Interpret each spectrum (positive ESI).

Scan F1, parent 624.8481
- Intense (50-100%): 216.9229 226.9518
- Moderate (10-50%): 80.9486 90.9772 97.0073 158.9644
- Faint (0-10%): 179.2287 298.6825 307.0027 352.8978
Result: Likely inorganic or metal-containing ion. RT 424 s. Energy setting: 27.5.

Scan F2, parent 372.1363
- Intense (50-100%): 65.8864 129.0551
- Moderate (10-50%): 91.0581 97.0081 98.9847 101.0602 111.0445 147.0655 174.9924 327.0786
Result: Fragments with one fitting formula: 147.0655 C6H11O4+, 129.0551 C6H9O3+, 111.0445 C6H7O2+, 101.0602 C5H9O2+. The spectrum may be mixed. RT 424 s. Energy setting: 27.5.

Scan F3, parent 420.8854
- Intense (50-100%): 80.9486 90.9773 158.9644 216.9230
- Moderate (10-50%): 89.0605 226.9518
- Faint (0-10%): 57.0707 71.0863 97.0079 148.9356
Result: Likely inorganic or metal-containing ion. RT 425 s. Energy setting: 27.5.

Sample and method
Organism or sample type: Homo sapiens
Instrument: Thermo Q Exactive Orbitrap
Preparation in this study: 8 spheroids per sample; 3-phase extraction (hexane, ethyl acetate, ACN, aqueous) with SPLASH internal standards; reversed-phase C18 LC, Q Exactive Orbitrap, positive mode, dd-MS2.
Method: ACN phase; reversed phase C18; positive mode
Extract: ACN phase
Treatment: adipogenic differentiation cocktail
Strain: TERT-hWA
Time: day 6
Material: Adipocyte spheroids
Title: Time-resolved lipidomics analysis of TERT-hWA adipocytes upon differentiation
